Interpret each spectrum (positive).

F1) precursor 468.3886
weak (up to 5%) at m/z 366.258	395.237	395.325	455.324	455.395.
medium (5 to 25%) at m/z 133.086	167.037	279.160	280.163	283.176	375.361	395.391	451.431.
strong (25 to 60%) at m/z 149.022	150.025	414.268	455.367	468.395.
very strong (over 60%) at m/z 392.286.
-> Ion formula probably C24H54NO7+. This spectrum alone may not be enough to confirm it. Much of the strong signal is not assigned to this ion. Elutes at 3.8 min.

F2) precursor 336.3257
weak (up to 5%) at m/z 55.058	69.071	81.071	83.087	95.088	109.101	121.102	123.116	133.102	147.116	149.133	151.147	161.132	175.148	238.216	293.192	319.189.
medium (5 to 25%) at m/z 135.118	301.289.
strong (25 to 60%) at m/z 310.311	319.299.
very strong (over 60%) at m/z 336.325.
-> The ion is C22H42NO+. This scan alone may not settle the call. Elutes at 3.8 min.
Peaks:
- 109.101 = C8H13+
- 121.102 = C9H13+
- 123.116 = C9H15+
- 133.102 = C10H13+
- 135.118 = C10H15+
- 147.116 = C11H15+ loss of C11H27NO
- 149.133 = C11H17+ loss of C11H25NO
- 151.147 = C11H19+ loss of C11H23NO
- 161.132 = C12H17+ loss of C10H25NO
- 175.148 = C13H19+ loss of C9H23NO
- 238.216 = C15H28NO+ loss of C7H14
- 301.289 = C22H37+ loss of H2O + NH3
- 310.311 = C20H40NO+ loss of C2H2
- 319.299 = C22H39O+ loss of NH3
- 336.325 = C22H42NO+ (precursor)

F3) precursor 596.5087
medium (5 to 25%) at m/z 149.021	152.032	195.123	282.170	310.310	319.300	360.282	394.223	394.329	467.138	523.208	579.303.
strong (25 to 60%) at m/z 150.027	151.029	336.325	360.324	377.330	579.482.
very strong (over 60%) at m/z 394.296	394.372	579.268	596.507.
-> Precursor loses NH3 to 579.482. Elutes at 3.8 min.

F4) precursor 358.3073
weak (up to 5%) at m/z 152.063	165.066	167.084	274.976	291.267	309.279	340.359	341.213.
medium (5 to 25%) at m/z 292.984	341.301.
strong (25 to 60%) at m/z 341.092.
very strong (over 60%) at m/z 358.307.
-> The ion is C22H41NNaO+. This ion alone may not settle the call. Elutes at 3.8 min.

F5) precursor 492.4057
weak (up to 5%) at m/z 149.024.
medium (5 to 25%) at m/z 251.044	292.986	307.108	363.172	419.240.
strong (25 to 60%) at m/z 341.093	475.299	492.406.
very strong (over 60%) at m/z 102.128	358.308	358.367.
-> Ion formula probably C30H54NO4+. This scan alone may not settle the call. Elutes at 3.8 min.
Peaks:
- 102.128 = C6H16N+
- 149.024 = C8H5O3+
- 358.308 = C24H40NO+ loss of C6H14O3
- 358.367 = C22H48NO2+ loss of C8H6O2
- 492.406 = C30H54NO4+ (precursor)

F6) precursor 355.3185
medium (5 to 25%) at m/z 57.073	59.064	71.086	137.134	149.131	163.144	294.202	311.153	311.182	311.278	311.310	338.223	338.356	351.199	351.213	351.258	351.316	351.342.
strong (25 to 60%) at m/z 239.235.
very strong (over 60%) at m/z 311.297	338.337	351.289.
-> Low-mass fragments fit 71.086 C5H11+. Elutes at 3.9 min.

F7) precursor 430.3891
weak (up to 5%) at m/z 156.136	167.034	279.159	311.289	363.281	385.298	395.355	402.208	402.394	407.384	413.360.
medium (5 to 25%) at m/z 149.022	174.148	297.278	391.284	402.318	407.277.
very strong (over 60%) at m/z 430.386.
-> Ion formula probably C25H52NO4+. Elutes at 3.9 min.

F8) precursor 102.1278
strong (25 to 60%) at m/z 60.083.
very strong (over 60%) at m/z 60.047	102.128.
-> Ion formula probably C6H16N+. Elutes at 3.9 min.

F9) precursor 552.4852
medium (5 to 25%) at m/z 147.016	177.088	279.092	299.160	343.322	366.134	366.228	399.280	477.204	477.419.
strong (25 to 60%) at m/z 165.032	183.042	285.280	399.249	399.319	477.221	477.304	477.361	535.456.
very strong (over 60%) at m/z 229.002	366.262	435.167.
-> Precursor loses NH3 to 535.456. Elutes at 3.9 min.

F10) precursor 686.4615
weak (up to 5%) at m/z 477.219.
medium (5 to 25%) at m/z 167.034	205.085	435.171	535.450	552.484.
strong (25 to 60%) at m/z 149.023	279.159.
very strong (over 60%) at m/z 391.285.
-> Ion C40H64NO8+, likely [M+NH4]+ of C40H60O8; structure open. This ion alone may not settle the call. Elutes at 3.9 min.
Peaks:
- 149.023 = C8H5O3+
- 167.034 = C8H7O4+
- 205.085 = C12H13O3+
- 279.159 = C16H23O4+
- 391.285 = C24H39O4+
- 535.450 = C37H59O2+ loss of C3H5NO6

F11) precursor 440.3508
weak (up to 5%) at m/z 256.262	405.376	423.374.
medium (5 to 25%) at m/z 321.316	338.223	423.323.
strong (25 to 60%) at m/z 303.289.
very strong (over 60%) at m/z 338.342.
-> Formula candidates: C24H46N3O4+, score 0.37. Elutes at 4.0 min.

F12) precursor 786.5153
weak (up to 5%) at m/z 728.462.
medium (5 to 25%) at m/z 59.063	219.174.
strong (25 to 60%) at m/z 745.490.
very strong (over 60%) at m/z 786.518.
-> Ion formula probably C46H68N5O6+. This ion alone may not settle the call. Elutes at 4.2 min.
Peaks:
- 219.174 = C15H23O+
- 728.462 = C44H62N3O6+ loss of C2H6N2
- 745.490 = C44H65N4O6+ loss of C2H3N
- 786.518 = C46H68N5O6+ (precursor)

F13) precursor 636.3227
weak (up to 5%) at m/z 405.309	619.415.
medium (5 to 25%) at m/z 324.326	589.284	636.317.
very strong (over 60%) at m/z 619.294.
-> Formula candidates: C29H50NO14+, score 0.61. If right, neutral C29H46O14, [M+NH4]+. Under C29H50NO14+: fragment formulas: 619.294 C29H47O14+, 589.284 C28H45O13+, 324.326 C21H42NO+. Precursor loses NH3 to 619.294. Elutes at 4.3 min.

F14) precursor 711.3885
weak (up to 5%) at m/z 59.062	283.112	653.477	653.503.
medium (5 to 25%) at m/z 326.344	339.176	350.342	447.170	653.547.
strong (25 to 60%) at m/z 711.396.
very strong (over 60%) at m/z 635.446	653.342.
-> No annotation. Elutes at 4.3 min.

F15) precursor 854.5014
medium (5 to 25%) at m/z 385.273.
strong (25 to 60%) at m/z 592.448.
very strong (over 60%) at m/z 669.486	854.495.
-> Likely the lipid PS 42:11 (C48H72NO10P, [M+H]+). Elutes at 4.4 min.

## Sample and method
Source: Mus musculus
Time: 1 year old
Genotype: Abca1/Abcg1 double knockout, rod specific
Material: retinal tissue
Dataset: Metabolomics Workbench ST000682 - GNPS - Retinal tissue knockout to study efflux of cholesterol (AGCA1/G1 double KO - TY and LysM cre) - part II
